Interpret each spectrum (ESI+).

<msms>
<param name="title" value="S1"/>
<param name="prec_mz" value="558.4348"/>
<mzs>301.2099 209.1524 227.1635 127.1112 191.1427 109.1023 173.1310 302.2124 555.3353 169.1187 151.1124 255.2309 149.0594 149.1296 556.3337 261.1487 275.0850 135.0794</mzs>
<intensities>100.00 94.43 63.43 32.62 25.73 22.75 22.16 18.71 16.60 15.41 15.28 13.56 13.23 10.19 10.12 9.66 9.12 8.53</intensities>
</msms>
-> Best ion formula, uncertain: C31H60NO7+. This scan alone may not settle the call. It comes off at 8.9 min.

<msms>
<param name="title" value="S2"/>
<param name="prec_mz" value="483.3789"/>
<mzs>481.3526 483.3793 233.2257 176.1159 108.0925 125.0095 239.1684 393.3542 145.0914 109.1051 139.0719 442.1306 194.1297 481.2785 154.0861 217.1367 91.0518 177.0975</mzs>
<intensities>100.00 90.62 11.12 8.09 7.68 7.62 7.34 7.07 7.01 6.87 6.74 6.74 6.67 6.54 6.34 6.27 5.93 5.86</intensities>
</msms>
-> Best ion formula, uncertain: C30H52NaO3+. This scan alone may not settle the call. It comes off at 9.0 min.

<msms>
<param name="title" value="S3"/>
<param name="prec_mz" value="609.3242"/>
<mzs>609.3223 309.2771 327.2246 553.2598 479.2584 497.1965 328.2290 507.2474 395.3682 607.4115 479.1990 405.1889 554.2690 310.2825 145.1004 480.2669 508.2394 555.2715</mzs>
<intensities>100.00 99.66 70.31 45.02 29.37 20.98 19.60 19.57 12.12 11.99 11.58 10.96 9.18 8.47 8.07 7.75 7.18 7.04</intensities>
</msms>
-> Losses from the precursor: C4H8 to 553.2598. Low-mass fragments fit 145.1004 C11H13+. No formula scored well. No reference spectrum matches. It comes off at 9.0 min.

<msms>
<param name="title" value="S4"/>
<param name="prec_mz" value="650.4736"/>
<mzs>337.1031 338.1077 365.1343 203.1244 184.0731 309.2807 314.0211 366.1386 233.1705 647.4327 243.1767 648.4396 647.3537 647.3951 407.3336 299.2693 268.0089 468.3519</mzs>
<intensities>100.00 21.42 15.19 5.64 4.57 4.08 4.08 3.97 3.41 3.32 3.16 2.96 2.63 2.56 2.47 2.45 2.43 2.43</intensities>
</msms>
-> Best ion formula, uncertain: C34H69NO8P+. This scan alone may not settle the call. It comes off at 9.1 min.

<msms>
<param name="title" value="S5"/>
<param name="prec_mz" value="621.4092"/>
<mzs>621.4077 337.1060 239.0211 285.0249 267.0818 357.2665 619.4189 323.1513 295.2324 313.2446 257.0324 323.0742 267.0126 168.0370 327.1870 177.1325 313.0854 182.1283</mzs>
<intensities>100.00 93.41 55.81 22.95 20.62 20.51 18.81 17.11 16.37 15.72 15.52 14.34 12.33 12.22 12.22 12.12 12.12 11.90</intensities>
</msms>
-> No formula scored well. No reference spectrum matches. It comes off at 9.1 min.

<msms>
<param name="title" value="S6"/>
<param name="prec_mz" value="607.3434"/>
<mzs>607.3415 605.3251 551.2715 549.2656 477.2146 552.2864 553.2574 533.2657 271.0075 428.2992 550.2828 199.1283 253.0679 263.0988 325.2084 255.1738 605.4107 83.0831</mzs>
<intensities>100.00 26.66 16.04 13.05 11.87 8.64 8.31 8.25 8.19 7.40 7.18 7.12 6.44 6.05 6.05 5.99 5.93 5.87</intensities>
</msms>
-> No formula scored well. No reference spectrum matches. It comes off at 9.2 min.

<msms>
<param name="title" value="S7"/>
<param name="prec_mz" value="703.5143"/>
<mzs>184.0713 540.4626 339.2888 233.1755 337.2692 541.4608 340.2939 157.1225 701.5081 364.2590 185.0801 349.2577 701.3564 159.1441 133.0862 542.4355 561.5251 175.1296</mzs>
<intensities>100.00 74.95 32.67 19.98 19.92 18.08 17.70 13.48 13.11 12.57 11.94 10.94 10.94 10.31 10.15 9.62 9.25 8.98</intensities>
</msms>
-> Losses from the precursor: C6H10O5 to 541.4608. Low-mass fragments fit 157.1225 C9H17O2+, 133.0862 C6H13O3+. No formula scored well. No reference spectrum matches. It comes off at 9.4 min.

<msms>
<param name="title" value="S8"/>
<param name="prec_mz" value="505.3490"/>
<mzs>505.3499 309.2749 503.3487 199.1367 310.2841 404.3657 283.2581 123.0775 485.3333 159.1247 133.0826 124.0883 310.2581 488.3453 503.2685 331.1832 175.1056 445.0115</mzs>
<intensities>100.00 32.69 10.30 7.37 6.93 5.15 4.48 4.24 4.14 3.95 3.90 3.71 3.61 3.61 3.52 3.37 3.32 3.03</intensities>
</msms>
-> Best ion formula, uncertain: C28H50NaO6+. This scan alone may not settle the call. It comes off at 9.4 min.

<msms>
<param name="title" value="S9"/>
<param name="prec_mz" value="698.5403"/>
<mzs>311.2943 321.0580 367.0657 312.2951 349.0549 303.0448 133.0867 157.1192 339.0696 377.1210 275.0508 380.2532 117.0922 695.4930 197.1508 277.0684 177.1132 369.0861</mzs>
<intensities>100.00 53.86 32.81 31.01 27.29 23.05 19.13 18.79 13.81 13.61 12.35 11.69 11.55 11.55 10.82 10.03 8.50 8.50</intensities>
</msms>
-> C36H76NO11+; most likely C36H72O11 as [M+NH4]+. No structure assigned. It comes off at 9.4 min.

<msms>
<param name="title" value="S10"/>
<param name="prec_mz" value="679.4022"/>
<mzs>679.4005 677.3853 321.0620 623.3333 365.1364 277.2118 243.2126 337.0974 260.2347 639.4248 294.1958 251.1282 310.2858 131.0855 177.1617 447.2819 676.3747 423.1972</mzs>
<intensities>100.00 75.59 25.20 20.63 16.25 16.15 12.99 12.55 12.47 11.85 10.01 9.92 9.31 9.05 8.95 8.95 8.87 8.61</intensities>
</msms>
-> Low-mass fragments fit 131.0855 C10H11+. No formula scored well. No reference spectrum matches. It comes off at 9.4 min.

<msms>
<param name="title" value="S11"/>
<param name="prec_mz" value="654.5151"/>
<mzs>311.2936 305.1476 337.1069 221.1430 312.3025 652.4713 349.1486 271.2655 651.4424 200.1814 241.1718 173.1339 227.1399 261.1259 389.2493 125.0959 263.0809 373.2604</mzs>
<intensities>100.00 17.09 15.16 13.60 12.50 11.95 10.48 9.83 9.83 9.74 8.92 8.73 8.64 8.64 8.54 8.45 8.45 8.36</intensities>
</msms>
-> Best ion formula, uncertain: C34H72NO10+. This scan alone may not settle the call. It comes off at 9.5 min.
Structure candidates for C34H68O10 [M+NH4]+, most likely first: CCCCCCCCCCCCCCCCCC(=O)OCCOCCOCCOCCOCCOCCOCCOCCO, p=24% | CC(C)CCCCCCCCCCCCCCC(=O)OCCOCCOCCOCCOCCOCCOCCOCCO, p=3% | not listed, p=73%

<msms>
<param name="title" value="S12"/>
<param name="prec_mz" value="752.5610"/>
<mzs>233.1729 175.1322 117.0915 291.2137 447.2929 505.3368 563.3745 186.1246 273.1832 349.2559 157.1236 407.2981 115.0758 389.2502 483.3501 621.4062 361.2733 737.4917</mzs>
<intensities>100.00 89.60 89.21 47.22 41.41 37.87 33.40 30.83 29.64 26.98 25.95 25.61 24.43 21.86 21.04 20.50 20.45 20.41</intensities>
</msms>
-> Best ion formula, uncertain: C43H79NO7P+. This scan alone may not settle the call. It comes off at 9.5 min.

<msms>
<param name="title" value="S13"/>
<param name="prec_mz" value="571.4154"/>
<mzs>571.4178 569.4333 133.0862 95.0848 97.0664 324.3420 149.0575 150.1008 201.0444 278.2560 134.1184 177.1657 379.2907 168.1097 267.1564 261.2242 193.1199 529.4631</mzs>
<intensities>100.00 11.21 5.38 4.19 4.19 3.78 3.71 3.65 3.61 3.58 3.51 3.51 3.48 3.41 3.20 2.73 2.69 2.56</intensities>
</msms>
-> Best ion formula, uncertain: C30H60NaO8+. It comes off at 9.5 min.

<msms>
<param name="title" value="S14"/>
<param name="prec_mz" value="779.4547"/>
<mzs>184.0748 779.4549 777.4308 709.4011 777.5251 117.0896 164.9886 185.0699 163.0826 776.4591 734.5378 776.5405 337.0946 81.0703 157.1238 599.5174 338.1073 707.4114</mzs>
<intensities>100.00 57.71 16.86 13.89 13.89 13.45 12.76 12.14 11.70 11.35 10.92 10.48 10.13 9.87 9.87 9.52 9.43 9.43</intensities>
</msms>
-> Low-mass fragments fit 81.0703 C6H9+. No formula scored well. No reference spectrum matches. It comes off at 9.6 min.

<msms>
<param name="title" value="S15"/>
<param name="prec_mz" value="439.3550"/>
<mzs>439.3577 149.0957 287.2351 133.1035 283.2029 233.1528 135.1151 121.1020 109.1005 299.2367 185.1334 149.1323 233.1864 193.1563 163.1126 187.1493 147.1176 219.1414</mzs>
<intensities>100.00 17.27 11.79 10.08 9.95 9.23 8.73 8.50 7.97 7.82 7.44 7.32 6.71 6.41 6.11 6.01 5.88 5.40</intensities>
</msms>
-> The ion is C30H47O2+. It comes off at 9.7 min.

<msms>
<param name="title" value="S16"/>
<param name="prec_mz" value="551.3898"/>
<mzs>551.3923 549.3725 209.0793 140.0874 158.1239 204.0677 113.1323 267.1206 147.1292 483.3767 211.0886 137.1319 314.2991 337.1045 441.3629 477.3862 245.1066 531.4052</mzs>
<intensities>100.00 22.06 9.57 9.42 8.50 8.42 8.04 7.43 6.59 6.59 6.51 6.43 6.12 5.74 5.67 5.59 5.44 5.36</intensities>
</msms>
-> Best ion formula, uncertain: C30H56NaO7+. This ion alone may not settle the call. It comes off at 9.7 min.

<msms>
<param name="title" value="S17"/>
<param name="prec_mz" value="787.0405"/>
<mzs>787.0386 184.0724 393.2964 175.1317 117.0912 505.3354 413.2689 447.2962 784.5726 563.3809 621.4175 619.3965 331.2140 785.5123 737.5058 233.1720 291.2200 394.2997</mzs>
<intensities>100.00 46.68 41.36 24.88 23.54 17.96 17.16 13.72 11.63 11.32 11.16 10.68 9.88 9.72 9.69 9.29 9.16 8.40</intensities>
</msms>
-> Low-mass fragments fit 117.0912 C6H13O2+. No formula scored well. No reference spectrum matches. It comes off at 9.7 min.

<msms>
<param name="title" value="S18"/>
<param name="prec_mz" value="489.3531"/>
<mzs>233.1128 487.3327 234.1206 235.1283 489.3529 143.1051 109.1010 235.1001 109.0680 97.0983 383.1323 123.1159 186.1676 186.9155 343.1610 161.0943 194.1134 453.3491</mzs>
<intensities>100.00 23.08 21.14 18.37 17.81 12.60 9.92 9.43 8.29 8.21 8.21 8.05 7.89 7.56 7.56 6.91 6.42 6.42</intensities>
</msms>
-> The ion is C28H50NaO5+. This scan alone may not settle the call. It comes off at 9.8 min.

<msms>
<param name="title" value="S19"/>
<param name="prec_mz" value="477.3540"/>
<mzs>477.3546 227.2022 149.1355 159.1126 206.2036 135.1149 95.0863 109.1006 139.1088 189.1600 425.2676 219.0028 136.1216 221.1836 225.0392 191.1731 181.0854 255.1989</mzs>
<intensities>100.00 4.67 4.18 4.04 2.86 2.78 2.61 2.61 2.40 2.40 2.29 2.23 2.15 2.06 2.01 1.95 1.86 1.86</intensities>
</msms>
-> Best ion formula, uncertain: C29H49O5+. This scan alone may not settle the call. It comes off at 9.8 min.

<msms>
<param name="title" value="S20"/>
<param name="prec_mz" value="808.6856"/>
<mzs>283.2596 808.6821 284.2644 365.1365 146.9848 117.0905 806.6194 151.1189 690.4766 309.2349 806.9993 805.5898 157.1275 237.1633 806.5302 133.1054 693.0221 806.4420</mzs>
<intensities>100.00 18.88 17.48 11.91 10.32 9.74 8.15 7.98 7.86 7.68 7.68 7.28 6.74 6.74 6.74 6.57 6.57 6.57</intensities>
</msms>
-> Best ion formula, uncertain: C45H94NO10+. This scan alone may not settle the call. Much of the strong signal is not assigned to this ion. It comes off at 9.9 min.

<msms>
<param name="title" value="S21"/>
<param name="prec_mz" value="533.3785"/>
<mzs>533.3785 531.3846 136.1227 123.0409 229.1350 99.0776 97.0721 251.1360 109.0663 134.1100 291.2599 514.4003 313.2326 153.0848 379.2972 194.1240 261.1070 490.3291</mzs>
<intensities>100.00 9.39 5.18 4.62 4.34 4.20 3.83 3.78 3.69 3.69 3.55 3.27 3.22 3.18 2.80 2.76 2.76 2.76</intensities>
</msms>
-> Best ion formula, uncertain: C30H54NaO6+. This ion alone may not settle the call. It comes off at 9.9 min.

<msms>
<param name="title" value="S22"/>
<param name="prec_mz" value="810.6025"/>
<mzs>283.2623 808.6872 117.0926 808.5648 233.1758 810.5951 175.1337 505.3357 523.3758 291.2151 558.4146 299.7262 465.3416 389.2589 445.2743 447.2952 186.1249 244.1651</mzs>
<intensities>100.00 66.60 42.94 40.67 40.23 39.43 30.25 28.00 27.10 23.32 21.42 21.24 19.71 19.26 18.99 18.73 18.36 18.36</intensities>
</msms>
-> Best ion formula, uncertain: C46H85NO8P+. This scan alone may not settle the call. It comes off at 9.9 min.

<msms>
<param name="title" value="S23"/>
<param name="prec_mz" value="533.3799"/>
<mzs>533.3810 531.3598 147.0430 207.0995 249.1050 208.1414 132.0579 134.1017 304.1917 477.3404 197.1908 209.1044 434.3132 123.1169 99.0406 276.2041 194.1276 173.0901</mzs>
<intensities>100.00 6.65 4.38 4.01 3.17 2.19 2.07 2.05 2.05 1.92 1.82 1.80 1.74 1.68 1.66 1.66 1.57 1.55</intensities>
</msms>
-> Best ion formula, uncertain: C30H54NaO6+. This ion alone may not settle the call. It comes off at 10.0 min.

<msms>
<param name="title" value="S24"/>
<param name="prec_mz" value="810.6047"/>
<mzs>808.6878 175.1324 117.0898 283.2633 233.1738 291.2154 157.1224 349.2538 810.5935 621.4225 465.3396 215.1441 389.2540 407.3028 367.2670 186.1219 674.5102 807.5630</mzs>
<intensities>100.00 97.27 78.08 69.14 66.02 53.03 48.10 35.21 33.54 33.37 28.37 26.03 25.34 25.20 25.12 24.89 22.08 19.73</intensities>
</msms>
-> Low-mass fragments fit 157.1224 C9H17O2+. No formula scored well. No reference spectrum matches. It comes off at 10.0 min.

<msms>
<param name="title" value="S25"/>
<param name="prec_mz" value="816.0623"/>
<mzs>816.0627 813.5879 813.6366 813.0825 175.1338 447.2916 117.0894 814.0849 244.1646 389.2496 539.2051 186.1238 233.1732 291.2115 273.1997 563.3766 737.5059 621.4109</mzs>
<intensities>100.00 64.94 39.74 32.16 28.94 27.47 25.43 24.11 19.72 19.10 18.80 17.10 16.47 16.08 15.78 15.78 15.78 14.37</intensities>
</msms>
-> No formula scored well. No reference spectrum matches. It comes off at 10.0 min.

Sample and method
Organism: Homo sapiens
MS platform: maXis
Study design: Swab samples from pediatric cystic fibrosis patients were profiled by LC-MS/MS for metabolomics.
Method: maXis LC-MS/MS
Clinical group: pediatric cystic fibrosis
Data set: Pediatric CF samples
Accession: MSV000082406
